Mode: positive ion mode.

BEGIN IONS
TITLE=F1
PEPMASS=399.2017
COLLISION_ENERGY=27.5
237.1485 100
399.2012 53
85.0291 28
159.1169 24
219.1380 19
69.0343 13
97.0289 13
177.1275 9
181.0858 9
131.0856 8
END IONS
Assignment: Precursor loses C6H10O5 to 237.1485, C6H12O6 to 219.1380. C20H31O8+; most likely C20H30O8 as [M+H]+. No structure assigned.

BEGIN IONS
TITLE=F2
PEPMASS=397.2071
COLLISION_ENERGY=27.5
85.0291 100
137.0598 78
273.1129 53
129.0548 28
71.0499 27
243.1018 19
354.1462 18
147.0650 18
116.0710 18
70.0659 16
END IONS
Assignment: Small ions: 129.0548 C6H9O3+, 85.0291 C4H5O2+, 71.0499 C4H7O+.

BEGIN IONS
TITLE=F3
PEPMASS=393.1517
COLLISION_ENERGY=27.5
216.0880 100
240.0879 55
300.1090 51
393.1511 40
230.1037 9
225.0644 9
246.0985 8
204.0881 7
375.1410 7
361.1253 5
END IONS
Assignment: Peaks explained: 375.1410 C16H19N6O5+, 361.1253 C15H17N6O5+, 300.1090 C14H14N5O3+. [M+H]+ of C16H20N6O6; best candidate, uncertain: COC(=O)NC(C(=O)OC)C(O)Cc1c(C)nc2n(C)c3nc[nH]c3c(=O)n12. Class: Carboxylic acids and derivatives.
Ranked candidates for C16H20N6O6 [M+H]+: COC(=O)NC(C(=O)OC)C(O)Cc1c(C)nc2n(C)c3nc[nH]c3c(=O)n12 (66%); COC(=O)NC(CC(O)c1c(C)nc2n(C)c3nc[nH]c3c(=O)n12)C(=O)OC (in silico) (3%); other (31%)

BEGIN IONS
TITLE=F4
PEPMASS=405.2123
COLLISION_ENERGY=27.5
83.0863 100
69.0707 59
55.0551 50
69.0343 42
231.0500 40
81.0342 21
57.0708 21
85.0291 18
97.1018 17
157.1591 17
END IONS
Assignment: Assigned ions: 83.0863 C6H11+, 69.0707 C5H9+, 69.0343 C4H5O+, 55.0551 C4H7+. C19H33O9+; most likely C19H32O9 as [M+H]+. No structure assigned.

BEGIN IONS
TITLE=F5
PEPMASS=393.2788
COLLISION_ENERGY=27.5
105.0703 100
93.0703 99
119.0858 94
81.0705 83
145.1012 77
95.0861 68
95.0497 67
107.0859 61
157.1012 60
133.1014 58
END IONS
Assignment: C27H37O2+; most likely C27H36O2 as [M+H]+. No structure assigned.
Ranked candidates for C27H36O2 [M+H]+: 3-hydroxy-10'-apo-alpha-carotenal, CC(C=CC=O)=CC=CC=C(C)C=CC=C(C)C=CC1C(C)=CC(O)CC1(C)C (37%); other (63%)

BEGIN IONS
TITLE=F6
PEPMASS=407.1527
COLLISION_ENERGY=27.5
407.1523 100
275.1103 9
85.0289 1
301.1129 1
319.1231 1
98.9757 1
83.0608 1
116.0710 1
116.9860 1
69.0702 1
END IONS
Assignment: Precursor loses C5H8O4 to 275.1103. Small ions: 116.0710 C5H10NO2+, 85.0289 C4H5O2+, 83.0608 C4H7N2+. Candidate ion formulas, none certain: C21H25ClFN2O3+ (79% of fragment height).

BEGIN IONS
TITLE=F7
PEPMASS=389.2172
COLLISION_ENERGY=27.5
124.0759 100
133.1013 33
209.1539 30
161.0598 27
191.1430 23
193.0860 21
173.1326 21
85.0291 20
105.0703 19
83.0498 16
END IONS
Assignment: Precursor loses C6H12O6 to 209.1539. Small ions: 173.1326 C13H17+, 133.1013 C10H13+, 124.0759 C7H10NO+.

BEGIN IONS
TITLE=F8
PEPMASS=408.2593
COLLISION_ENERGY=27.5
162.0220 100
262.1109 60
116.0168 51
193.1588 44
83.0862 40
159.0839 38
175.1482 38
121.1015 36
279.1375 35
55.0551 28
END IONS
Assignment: Composition C19H38NO8+; not identified further. Some main peaks are unassigned, so the spectrum may be mixed.

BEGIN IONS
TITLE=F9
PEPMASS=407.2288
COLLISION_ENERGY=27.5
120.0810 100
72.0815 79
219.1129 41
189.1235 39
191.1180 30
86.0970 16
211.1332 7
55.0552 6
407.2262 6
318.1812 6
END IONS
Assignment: Small ions: 120.0810 C8H10N+, 86.0970 C5H12N+, 72.0815 C4H10N+. Commonly read as 120.0810 (phenylalanine immonium), 86.0970 (leucine or isoleucine immonium), though other structures fit. Candidate ion formulas, none certain: C20H31N4O5+ (93% of fragment height).

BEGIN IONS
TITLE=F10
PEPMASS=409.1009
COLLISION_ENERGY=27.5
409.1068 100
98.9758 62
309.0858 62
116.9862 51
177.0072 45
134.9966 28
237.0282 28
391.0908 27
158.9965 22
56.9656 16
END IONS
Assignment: Likely calcium adduct ion: CaC14H25O11+.

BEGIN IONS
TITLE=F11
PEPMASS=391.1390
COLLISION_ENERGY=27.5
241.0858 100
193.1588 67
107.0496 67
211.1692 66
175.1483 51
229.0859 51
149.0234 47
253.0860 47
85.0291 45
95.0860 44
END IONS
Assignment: Precursor loses C6H10O5 to 229.0859. Tentatively OCC1OC(c2c(O)cc(C=Cc3ccc(O)cc3)cc2O)C(O)C(O)C1O or a related isomer (C20H22O8, [M+H]+).
Ranked candidates for C20H22O8 [M+H]+: Piceid, OCC1OC(Oc2cc(O)cc(C=Cc3ccc(O)cc3)c2)C(O)C(O)C1O (30%); OCC1OC(c2c(O)cc(C=Cc3ccc(O)cc3)cc2O)C(O)C(O)C1O (12%); 2-Glucosyl-3,4',5-trihydroxystilbene, OCC1OC(c2c(O)cc(O)cc2C=Cc2ccc(O)cc2)C(O)C(O)C1O (10%); OCC1OC(c2cc(O)cc(C=Cc3ccc(O)c(O)c3)c2)C(O)C(O)C1O (3%); other (45%)

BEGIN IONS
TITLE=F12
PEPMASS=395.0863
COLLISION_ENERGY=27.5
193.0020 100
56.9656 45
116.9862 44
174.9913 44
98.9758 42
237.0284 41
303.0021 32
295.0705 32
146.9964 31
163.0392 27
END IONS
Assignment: Unassigned.

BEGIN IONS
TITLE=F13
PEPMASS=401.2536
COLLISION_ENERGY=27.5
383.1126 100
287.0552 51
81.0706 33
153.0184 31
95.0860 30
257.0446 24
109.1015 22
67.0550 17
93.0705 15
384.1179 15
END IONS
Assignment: Best ion formula, uncertain: C21H37O7+.

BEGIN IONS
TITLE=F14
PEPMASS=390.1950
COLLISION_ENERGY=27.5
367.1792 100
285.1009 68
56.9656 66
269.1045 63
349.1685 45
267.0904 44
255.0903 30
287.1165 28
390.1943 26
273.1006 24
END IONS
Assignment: Likely metal adduct ion.

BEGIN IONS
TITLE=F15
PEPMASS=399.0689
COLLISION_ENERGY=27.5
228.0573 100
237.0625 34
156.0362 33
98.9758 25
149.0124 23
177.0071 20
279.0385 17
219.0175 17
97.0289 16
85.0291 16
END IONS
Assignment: Small ions: 97.0289 C5H5O2+, 85.0291 C4H5O2+.

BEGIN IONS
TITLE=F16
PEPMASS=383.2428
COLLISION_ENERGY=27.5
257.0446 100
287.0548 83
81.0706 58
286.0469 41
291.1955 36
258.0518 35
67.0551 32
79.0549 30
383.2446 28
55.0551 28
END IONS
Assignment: Fragments: 291.1955 C18H27O3+, 81.0706 C6H9+, 79.0549 C6H7+, 67.0551 C5H7+, 55.0551 C4H7+. Best ion formula, uncertain: C21H35O6+.

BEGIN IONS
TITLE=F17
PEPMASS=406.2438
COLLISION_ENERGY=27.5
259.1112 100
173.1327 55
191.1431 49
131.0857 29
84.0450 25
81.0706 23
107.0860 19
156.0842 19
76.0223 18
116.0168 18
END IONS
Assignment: Composition C19H36NO8+; not identified further.

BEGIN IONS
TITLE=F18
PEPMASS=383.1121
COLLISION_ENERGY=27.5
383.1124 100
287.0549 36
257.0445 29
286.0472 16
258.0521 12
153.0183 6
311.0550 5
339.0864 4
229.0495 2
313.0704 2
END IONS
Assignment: Best ion formula, uncertain: C21H19O7+. The call may need more than this one scan.

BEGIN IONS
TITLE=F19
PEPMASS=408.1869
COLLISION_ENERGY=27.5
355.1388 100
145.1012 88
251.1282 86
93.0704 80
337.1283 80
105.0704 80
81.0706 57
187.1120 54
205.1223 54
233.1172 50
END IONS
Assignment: Small ions: 145.1012 C11H13+, 105.0704 C8H9+, 93.0704 C7H9+.

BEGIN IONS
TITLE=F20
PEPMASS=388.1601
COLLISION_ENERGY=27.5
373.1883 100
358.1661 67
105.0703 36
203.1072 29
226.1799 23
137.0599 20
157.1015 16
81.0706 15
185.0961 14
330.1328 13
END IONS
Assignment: Small ions: 157.1015 C12H13+, 105.0703 C8H9+, 81.0706 C6H9+.

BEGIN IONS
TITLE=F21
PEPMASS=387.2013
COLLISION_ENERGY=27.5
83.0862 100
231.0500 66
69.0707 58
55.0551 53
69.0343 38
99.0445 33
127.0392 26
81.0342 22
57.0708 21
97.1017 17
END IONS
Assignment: C19H31O8+; most likely C19H30O8 as [M+H]+. No structure assigned.

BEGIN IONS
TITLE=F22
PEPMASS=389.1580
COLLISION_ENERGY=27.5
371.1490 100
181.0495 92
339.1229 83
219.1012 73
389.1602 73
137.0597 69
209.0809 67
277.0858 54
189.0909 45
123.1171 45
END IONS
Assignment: Precursor loses H2O to 371.1490. Small ions: 123.1171 C9H15+.

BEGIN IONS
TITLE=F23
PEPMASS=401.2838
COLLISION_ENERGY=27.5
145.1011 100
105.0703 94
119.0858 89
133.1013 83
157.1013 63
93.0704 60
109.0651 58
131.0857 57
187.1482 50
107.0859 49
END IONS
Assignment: Small ions: 145.1011 C11H13+, 119.0858 C9H11+, 105.0703 C8H9+. Candidate ion formulas, none certain: C29H37O+ (100% of fragment height).

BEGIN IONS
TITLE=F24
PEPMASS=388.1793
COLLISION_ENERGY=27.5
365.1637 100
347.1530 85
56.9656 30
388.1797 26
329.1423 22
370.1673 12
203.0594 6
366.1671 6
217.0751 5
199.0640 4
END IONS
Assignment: Likely calcium adduct ion: CaC17H33N2O3Cl+.

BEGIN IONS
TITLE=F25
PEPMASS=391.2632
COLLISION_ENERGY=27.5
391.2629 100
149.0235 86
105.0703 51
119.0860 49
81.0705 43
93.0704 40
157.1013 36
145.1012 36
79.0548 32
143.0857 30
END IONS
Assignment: Small ions: 119.0860 C9H11+, 105.0703 C8H9+, 81.0705 C6H9+. Candidate ion formulas, none certain: C19H39N2O4S+ (100% of fragment height).

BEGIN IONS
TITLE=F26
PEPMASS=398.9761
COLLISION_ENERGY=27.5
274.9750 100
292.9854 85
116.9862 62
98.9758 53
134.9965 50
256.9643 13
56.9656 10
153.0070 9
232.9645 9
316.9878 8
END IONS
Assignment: Likely inorganic or metal-containing ion.

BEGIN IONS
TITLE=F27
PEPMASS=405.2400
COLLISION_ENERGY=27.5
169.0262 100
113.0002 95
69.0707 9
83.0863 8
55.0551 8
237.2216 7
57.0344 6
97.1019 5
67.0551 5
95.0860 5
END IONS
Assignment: Small ions: 97.1019 C7H13+, 83.0863 C6H11+. Candidate ion formulas, none certain: C20H38O6P+ (75% of fragment height).

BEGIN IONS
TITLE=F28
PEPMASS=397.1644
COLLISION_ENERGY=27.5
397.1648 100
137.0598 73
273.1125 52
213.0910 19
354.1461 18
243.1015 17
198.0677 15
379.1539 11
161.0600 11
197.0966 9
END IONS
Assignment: Precursor loses H2O to 379.1539. Candidate ion formulas, none certain: C15H29N2O8S+ (100% of fragment height).

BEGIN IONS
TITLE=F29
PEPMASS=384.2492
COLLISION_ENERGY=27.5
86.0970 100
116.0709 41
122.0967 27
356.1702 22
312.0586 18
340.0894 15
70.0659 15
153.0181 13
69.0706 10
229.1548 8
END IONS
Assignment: Main product ions: 122.0967 C8H12N+, 116.0709 C5H10NO2+, 86.0970 C5H12N+. Best ion formula, uncertain: C19H34N3O5+.

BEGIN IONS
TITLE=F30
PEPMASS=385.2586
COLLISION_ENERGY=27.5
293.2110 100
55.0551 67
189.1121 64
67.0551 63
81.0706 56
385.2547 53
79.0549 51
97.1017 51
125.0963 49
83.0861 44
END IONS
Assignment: Small ions: 97.1017 C7H13+, 81.0706 C6H9+, 79.0549 C6H7+.

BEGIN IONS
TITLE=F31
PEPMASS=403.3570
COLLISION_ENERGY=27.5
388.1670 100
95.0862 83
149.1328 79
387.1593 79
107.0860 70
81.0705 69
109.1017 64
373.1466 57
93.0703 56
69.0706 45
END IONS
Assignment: Composition C27H47O2+; not identified further.
Ranked candidates for C27H46O2 [M+H]+: 4beta-hydroxy-cholesterol (LMST01010014), CC(C)CCCC(C)C1CCC2C3CC=C4C(O)C(O)CCC4(C)C3CCC12C (17%); 26-hydroxycholesterol, CC(CO)CCCC(C)C1CCC2C3CC=C4CC(O)CCC4(C)C3CCC12C (4%); 5a-hydroxy-6-ketocholestane, CC(C)CCCC(C)C1CCC2C3CC(=O)C4(O)CCCCC4(C)C3CCC12C (3%); 25-Hydroxycholesterol, CC(CCCC(C)(C)O)C1CCC2C3CC=C4CC(O)CCC4(C)C3CCC12C (3%); other (73%)

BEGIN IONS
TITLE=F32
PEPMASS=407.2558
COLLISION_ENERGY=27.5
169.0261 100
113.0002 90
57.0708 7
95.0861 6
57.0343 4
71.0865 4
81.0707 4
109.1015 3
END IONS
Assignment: C20H40O6P+; most likely C20H39O6P as [M+H]+. No structure assigned.
Ranked candidates: CCCCCCCCCCCCCCCC(=O)OCC1COP(=O)(OC)O1 as [M+H]+ (in silico) (16%); CCCCCCCCCCCCCCCC(=O)OCC(O)COP(=O)(O)OC as [M+H-H2O]+ (9%); other (75%)

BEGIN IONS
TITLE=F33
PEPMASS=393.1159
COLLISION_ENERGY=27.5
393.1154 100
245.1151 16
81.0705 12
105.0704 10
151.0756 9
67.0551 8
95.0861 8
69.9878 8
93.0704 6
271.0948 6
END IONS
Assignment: C17H22NaO9+; most likely C17H22O9 as [M+Na]+. No structure assigned.

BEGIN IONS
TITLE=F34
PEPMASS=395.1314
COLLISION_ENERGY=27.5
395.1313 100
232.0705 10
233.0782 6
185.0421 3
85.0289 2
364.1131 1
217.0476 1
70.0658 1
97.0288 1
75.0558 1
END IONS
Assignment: Precursor loses C6H10O5 to 233.0782. Small ions: 97.0288 C5H5O2+, 85.0289 C4H5O2+, 70.0658 C4H8N+. Candidate ion formulas, none certain: C15H19N6O7+ (89% of fragment height).

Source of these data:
Source given for the study: Causonis japonica
Instrument: Q Exactive
Title: Reference metabolome of Causonis japonica, several tissues, redundant spectra removed
